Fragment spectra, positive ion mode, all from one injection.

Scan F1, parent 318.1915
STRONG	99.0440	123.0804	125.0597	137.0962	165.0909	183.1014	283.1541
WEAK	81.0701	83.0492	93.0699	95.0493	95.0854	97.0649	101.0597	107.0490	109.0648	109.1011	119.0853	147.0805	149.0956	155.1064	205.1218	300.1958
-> Precursor loses H2O + NH3 to 283.1541. Tentative formulas, best first: C15H28NO6+ (score 0.78, explains 96%). If C15H28NO6+: fragment formulas: 283.1541 C15H23O5+, 183.1014 C10H15O3+, 165.0909 C10H13O2+, 155.1064 C9H15O2+, 147.0805 C10H11O+, 137.0962 C9H13O+, 125.0597 C7H9O2+, 123.0804 C8H11O+, 119.0853 C9H11+, 109.1011 C8H13+, 109.0648 C7H9O+, 107.0490 C7H7O+, 101.0597 C5H9O2+, 99.0440 C5H7O2+, 97.0649 C6H9O+, 95.0854 C7H11+, 93.0699 C7H9+, 83.0492 C5H7O+, 81.0701 C6H9+. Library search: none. RT = 189 s

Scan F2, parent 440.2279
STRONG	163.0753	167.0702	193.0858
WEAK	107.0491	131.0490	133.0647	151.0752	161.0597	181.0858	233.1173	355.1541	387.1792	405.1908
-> [M+NH4]+ of C22H30O8; best candidate, uncertain: 5,5'-Dimethoxysecoisolariciresinol, COc1cc(CC(CO)C(CO)Cc2cc(OC)c(O)c(OC)c2)cc(OC)c1O. Confidence 0.54. RT = 187 s.
Annotated peaks: 107.0491 = C7H7O+; 131.0490 = C9H7O+; 161.0597 = C10H9O2+; 163.0753 = C10H11O2+; 167.0702 = C9H11O3+; 181.0858 = C10H13O3+; 193.0858 = C11H13O3+; 355.1541 = C21H23O5+ (CH11NO3 lost); 405.1908 = C22H29O7+ (H2O + NH3 lost)
Ranked candidates for C22H30O8 [M+NH4]+: 5,5'-Dimethoxysecoisolariciresinol, COc1cc(CC(CO)C(CO)Cc2cc(OC)c(O)c(OC)c2)cc(OC)c1O (54%); something else (46%)

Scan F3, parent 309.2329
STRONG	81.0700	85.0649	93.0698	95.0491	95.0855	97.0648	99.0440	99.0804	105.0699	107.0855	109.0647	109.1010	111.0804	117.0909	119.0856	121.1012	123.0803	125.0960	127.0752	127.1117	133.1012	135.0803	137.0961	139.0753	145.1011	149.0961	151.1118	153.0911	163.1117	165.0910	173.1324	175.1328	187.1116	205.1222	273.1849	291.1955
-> By mass alone: 173.1324 C13H17+, 145.1011 C11H13+, 133.1012 C10H13+, 121.1012 C9H13+, 119.0856 C9H11+, 109.1010 C8H13+, 109.0647 C7H9O+, 107.0855 C8H11+, 105.0699 C8H9+, 99.0804 C6H11O+, 99.0440 C5H7O2+, 97.0648 C6H9O+, 95.0855 C7H11+, 95.0491 C6H7O+, 93.0698 C7H9+, 85.0649 C5H9O+, 81.0700 C6H9+. No confident formula. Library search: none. RT = 198 s

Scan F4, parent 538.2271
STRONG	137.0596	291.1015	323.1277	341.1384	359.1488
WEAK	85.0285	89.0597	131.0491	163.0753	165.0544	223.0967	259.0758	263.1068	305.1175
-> Tentatively Matairesinoside, COc1cc(CC2COC(=O)C2Cc2ccc(OC3OC(CO)C(O)C(O)C3O)c(OC)c2)ccc1O or a related isomer (C26H32O11, [M+NH4]+). Likely class: Lignan glycosides. Confidence 0.52. RT = 195 s.
Annotated peaks: 85.0285 = C4H5O2+; 89.0597 = C4H9O2+; 131.0491 = C9H7O+; 137.0596 = C8H9O2+; 163.0753 = C10H11O2+; 263.1068 = C18H15O2+; 291.1015 = C19H15O3+; 341.1384 = C20H21O5+; 359.1488 = C20H23O6+
Ranked candidates for C26H32O11 [M+NH4]+: Matairesinoside, COc1cc(CC2COC(=O)C2Cc2ccc(OC3OC(CO)C(O)C(O)C3O)c(OC)c2)ccc1O (52%); Styraxlignolide d, COc1cc(CC2C(=O)OCC2Cc2ccc(OC3OC(CO)C(O)C(O)C3O)c(OC)c2)ccc1O (8%); something else (40%)

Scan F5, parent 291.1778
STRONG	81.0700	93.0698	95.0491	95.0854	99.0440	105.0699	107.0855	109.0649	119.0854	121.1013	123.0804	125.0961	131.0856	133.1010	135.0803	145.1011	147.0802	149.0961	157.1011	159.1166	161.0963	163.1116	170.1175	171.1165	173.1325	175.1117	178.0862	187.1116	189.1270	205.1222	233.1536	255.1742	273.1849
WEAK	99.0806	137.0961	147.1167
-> By mass alone: 173.1325 C13H17+, 171.1165 C13H15+, 170.1175 C9H16NO2+, 163.1116 C11H15O+, 159.1166 C12H15+, 157.1011 C12H13+, 149.0961 C10H13O+, 147.1167 C11H15+, 145.1011 C11H13+, 137.0961 C9H13O+, 135.0803 C9H11O+, 133.1010 C10H13+, 131.0856 C10H11+, 125.0961 C8H13O+, 123.0804 C8H11O+, 121.1013 C9H13+, 119.0854 C9H11+, 109.0649 C7H9O+, 107.0855 C8H11+, 105.0699 C8H9+, 99.0806 C6H11O+, 95.0854 C7H11+, 95.0491 C6H7O+, 93.0698 C7H9+, 81.0700 C6H9+. No confident formula. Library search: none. RT = 196 s

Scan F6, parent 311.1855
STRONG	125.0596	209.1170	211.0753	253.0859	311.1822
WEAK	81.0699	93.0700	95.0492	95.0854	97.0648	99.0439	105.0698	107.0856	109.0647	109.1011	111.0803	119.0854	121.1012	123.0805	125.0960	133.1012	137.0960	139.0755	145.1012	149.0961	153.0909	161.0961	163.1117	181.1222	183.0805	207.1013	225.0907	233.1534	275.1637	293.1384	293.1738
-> Reads as calcium adduct ion (CaC11H31N2O5+). Confidence 0.59. RT = 193 s

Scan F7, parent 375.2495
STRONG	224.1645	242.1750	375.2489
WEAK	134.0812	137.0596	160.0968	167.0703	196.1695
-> [M+H]+ of C18H34N2O6; best candidate, uncertain: CCCCCCCC(=O)NCCN(CCOCCC(=O)O)CCC(=O)O. A better scan would help confirm this. Confidence 0.53. RT = 192 s.
Annotated peaks: 134.0812 = C5H12NO3+; 137.0596 = C8H9O2+; 224.1645 = C13H22NO2+; 242.1750 = C13H24NO3+; 375.2489 = precursor
Ranked candidates for C18H34N2O6 [M+H]+: CCCCCCCC(=O)NCCN(CCOCCC(=O)O)CCC(=O)O (53%); something else (47%)

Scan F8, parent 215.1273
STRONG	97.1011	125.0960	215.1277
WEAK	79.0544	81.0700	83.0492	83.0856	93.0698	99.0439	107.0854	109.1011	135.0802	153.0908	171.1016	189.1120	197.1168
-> [M+H]+ of C11H18O4; best candidate, uncertain: Ethylene azelate, O=C1CCCCCCCC(=O)OCCO1. Confidence 0.52. RT = 192 s.
Annotated peaks: 79.0544 = C6H7+; 81.0700 = C6H9+; 83.0492 = C5H7O+; 83.0856 = C6H11+; 93.0698 = C7H9+; 97.1011 = C7H13+; 99.0439 = C5H7O2+; 107.0854 = C8H11+; 109.1011 = C8H13+; 125.0960 = C8H13O+ (C3H6O3 lost); 135.0802 = C9H11O+ (C2H8O3 lost); 153.0908 = C9H13O2+ (C2H6O2 lost); 171.1016 = C9H15O3+ (C2H4O lost); 189.1120 = C9H17O4+ (C2H2 lost); 197.1168 = C11H17O3+ (H2O lost); 215.1277 = precursor
Ranked candidates: Ethylene azelate, O=C1CCCCCCCC(=O)OCCO1 as [M+H]+ (52%); 9-(2-hydroxyethoxy)-9-oxononanoic acid, O=C(O)CCCCCCCC(=O)OCCO as [M+H-H2O]+ (in silico) (5%); something else (43%)

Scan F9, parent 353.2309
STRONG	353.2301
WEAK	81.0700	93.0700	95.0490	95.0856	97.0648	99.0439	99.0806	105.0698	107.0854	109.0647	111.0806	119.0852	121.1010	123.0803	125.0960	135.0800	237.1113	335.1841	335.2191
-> Tentatively the lipid FA 18:1;O3 (C18H34O5, [M+Na]+). Confidence 0.57. RT = 194 s.
Annotated peaks: 81.0700 = C6H9+; 93.0700 = C7H9+; 95.0490 = C6H7O+; 95.0856 = C7H11+; 97.0648 = C6H9O+; 99.0439 = C5H7O2+; 99.0806 = C6H11O+; 105.0698 = C8H9+; 107.0854 = C8H11+; 109.0647 = C7H9O+; 111.0806 = C7H11O+; 119.0852 = C9H11+; 123.0803 = C8H11O+; 125.0960 = C8H13O+; 135.0800 = C9H11O+; 335.2191 = C18H32NaO4+ (H2O lost); 353.2301 = precursor

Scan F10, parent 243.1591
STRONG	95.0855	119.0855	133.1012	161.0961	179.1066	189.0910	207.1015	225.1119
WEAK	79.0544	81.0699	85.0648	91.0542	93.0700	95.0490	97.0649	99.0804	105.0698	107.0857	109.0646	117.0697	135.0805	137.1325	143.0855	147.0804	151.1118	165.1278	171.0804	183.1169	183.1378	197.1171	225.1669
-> C13H23O4+; most likely C13H22O4 as [M+H]+. No structure assigned. Confidence 0.81. RT = 190 s.
Annotated peaks: 81.0699 = C6H9+; 91.0542 = C7H7+; 93.0700 = C7H9+; 95.0855 = C7H11+; 97.0649 = C6H9O+; 99.0804 = C6H11O+; 105.0698 = C8H9+; 107.0857 = C8H11+; 109.0646 = C7H9O+; 117.0697 = C9H9+; 119.0855 = C9H11+; 133.1012 = C10H13+; 143.0855 = C11H11+; 151.1118 = C10H15O+ (C3H8O3 lost); 161.0961 = C11H13O+ (C2H10O3 lost); 165.1278 = C11H17O+ (C2H6O3 lost); 179.1066 = C11H15O2+ (C2H8O2 lost); 183.1378 = C11H19O2+ (C2H4O2 lost); 197.1171 = C11H17O3+ (C2H6O lost)

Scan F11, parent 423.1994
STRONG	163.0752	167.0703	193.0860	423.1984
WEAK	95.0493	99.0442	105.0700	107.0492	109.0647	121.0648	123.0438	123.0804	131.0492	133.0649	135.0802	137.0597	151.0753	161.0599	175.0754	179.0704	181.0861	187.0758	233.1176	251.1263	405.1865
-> [M+H]+ of C22H30O8; best candidate, uncertain: 5,5'-Dimethoxysecoisolariciresinol, COc1cc(CC(CO)C(CO)Cc2cc(OC)c(O)c(OC)c2)cc(OC)c1O. Likely class: Dibenzylbutane lignans. Confidence 0.54. RT = 188 s.
Annotated peaks: 99.0442 = C5H7O2+; 105.0700 = C8H9+; 107.0492 = C7H7O+; 131.0492 = C9H7O+; 133.0649 = C9H9O+; 137.0597 = C8H9O2+; 151.0753 = C9H11O2+; 161.0599 = C10H9O2+; 163.0752 = C10H11O2+; 167.0703 = C9H11O3+; 181.0861 = C10H13O3+; 193.0860 = C11H13O3+; 423.1984 = precursor
Ranked candidates for C22H30O8 [M+H]+: 5,5'-Dimethoxysecoisolariciresinol, COc1cc(CC(CO)C(CO)Cc2cc(OC)c(O)c(OC)c2)cc(OC)c1O (54%); COc1cc(CC(O)C(O)CC(O)CCc2cc(OC)c(O)c(OC)c2)ccc1O (4%); something else (42%)

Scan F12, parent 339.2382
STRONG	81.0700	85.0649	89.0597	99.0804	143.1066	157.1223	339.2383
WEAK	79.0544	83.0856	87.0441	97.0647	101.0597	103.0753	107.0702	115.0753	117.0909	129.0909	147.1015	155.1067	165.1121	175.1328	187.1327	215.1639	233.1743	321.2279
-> C16H35O7+; most likely C16H34O7 as [M+H]+. No structure assigned. A better scan would help confirm this. Confidence 0.86. RT = 193 s.
Annotated peaks: 79.0544 = C6H7+; 81.0700 = C6H9+; 83.0856 = C6H11+; 85.0649 = C5H9O+; 87.0441 = C4H7O2+; 89.0597 = C4H9O2+; 97.0647 = C6H9O+; 99.0804 = C6H11O+; 101.0597 = C5H9O2+; 103.0753 = C5H11O2+; 107.0702 = C4H11O3+; 117.0909 = C6H13O2+; 143.1066 = C8H15O2+; 147.1015 = C7H15O3+; 155.1067 = C9H15O2+; 157.1223 = C9H17O2+; 175.1328 = C9H19O3+; 339.2383 = precursor

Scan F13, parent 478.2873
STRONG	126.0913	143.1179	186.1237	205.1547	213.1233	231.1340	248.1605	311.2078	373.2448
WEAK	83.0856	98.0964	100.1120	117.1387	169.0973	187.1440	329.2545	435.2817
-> C20H40N5O8+; most likely C20H39N5O8 as [M+H]+. No structure assigned. Confidence 0.73. RT = 190 s.
Annotated peaks: 98.0964 = C6H12N+; 100.1120 = C6H14N+; 126.0913 = C7H12NO+; 143.1179 = C7H15N2O+; 169.0973 = C8H13N2O2+; 186.1237 = C8H16N3O2+; 187.1440 = C9H19N2O2+; 205.1547 = C9H21N2O3+; 213.1233 = C10H17N2O3+; 231.1340 = C10H19N2O4+; 248.1605 = C10H22N3O4+; 329.2545 = C16H33N4O3+; 373.2448 = C17H33N4O5+; 435.2817 = C19H39N4O7+ (HNCO lost)

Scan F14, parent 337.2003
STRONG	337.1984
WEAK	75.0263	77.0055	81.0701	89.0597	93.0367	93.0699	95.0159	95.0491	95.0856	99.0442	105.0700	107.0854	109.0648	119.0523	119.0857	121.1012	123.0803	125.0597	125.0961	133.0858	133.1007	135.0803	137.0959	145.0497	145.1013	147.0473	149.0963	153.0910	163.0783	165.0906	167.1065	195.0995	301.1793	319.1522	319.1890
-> Precursor loses H2O to 319.1890, 2 H2O to 301.1793. By mass alone: 149.0963 C10H13O+, 145.1013 C11H13+, 137.0959 C9H13O+, 135.0803 C9H11O+, 133.1007 C10H13+, 133.0858 C6H13O3+, 125.0961 C8H13O+, 125.0597 C7H9O2+, 123.0803 C8H11O+, 121.1012 C9H13+, 119.0857 C9H11+, 109.0648 C7H9O+, 107.0854 C8H11+, 105.0700 C8H9+, 99.0442 C5H7O2+, 95.0856 C7H11+, 95.0491 C6H7O+, 93.0699 C7H9+, 89.0597 C4H9O2+, 81.0701 C6H9+. No confident formula. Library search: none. RT = 198 s

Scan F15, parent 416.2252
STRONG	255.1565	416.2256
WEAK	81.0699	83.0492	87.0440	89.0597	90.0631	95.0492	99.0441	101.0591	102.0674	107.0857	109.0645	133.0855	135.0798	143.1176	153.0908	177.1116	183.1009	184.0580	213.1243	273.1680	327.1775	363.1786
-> By mass alone: 99.0441 C5H7O2+, 89.0597 C4H9O2+, 87.0440 C4H7O2+. No confident formula. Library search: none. RT = 191 s

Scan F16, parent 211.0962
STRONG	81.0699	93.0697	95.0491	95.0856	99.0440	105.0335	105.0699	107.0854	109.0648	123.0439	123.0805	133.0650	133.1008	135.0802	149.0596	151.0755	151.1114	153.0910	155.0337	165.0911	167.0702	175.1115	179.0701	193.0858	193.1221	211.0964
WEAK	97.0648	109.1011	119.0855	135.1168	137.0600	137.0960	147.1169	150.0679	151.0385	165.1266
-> Composition C11H15O4+; not identified further. Confidence 1.00. RT = 196 s.
Annotated peaks: 81.0699 = C6H9+; 93.0697 = C7H9+; 95.0491 = C6H7O+; 95.0856 = C7H11+; 97.0648 = C6H9O+; 99.0440 = C5H7O2+; 105.0335 = C7H5O+; 105.0699 = C8H9+; 107.0854 = C8H11+; 109.0648 = C7H9O+; 109.1011 = C8H13+; 119.0855 = C9H11+ (C2H4O4 lost); 123.0439 = C7H7O2+ (C4H8O2 lost); 123.0805 = C8H11O+ (C3H4O3 lost); 133.0650 = C9H9O+ (C2H6O3 lost); 133.1008 = C10H13+ (CH2O4 lost); 135.0802 = C9H11O+ (C2H4O3 lost); 137.0600 = C8H9O2+ (C3H6O2 lost); 137.0960 = C9H13O+ (C2H2O3 lost); 149.0596 = C9H9O2+ (C2H6O2 lost); 150.0679 = C9H10O2+•; 151.0385 = C8H7O3+ (C3H8O lost); 151.0755 = C9H11O2+ (C2H4O2 lost); 153.0910 = C9H13O2+ (C2H2O2 lost); 155.0337 = C7H7O4+ (C4H8 lost); 165.0911 = C10H13O2+ (CH2O2 lost); 167.0702 = C9H11O3+ (C2H4O lost); 179.0701 = C10H11O3+ (CH4O lost); 193.0858 = C11H13O3+ (H2O lost); 211.0964 = precursor

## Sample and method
Species named by the depositors: Homo sapiens
Mass spectrometer: Q Exactive
Run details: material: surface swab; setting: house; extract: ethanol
Dataset: Homechem LCMS data
Tags: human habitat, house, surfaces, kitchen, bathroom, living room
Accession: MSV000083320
